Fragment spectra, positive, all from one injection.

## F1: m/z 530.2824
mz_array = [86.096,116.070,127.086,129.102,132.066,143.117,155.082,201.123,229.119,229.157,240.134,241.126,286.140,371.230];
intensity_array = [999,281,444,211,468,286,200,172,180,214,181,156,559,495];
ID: Main product ions: 286.140 C12H20N3O5+, 132.066 C5H10NO3+, 129.102 C6H13N2O+, 127.086 C6H11N2O+, 116.070 C5H10NO2+, 86.096 C5H12N+. Best ion formula, uncertain: C23H40N5O9+. Elutes at 2.4 min.
Ranked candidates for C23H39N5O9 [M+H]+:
  CCC(C)C(N)C(=O)NC(CC(=O)O)C(=O)NC(CC(C)C)C(=O)NCC(=O)N1CC(O)CC1C(=O)O (in silico) 0.13
  none of these 0.87

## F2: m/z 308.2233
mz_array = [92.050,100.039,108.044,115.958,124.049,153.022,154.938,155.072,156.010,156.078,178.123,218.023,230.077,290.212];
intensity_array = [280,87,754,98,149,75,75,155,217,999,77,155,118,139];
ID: Precursor loses H2O to 290.212. Fragment formulas: 108.044 C6H6NO+, 92.050 C6H6N+. Ion C18H30NO3+, likely [M+H]+ of C18H29NO3; structure open. Elutes at 3.4 min.

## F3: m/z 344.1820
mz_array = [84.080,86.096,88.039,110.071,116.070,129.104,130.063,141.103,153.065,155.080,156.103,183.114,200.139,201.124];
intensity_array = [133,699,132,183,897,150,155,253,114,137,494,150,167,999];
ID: Precursor loses C8H13NO5 to 141.103. Fragment formulas: 200.139 C9H18N3O2+, 183.114 C9H15N2O2+, 141.103 C7H13N2O+, 116.070 C5H10NO2+, 110.071 C5H8N3+, 86.096 C5H12N+. The ion is C15H26N3O6+. Elutes at 2.3 min.

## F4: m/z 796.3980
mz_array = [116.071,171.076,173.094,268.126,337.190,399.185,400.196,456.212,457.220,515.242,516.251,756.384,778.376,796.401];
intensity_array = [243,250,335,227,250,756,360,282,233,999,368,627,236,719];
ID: Low-mass fragments fit 171.076 C7H11N2O3+, 116.071 C5H10NO2+. No formula scored well. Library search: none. Elutes at 2.5 min.

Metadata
Organism: Parabacteroides merdae
MS platform: maXis
Material: bacterial culture
Method: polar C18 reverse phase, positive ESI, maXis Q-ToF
Strain: Parabacteroides merdae CL09T00C40
Extract: methanol
Time: 72 h anaerobic incubation
Medium: fecal culture medium with bile salts
Title: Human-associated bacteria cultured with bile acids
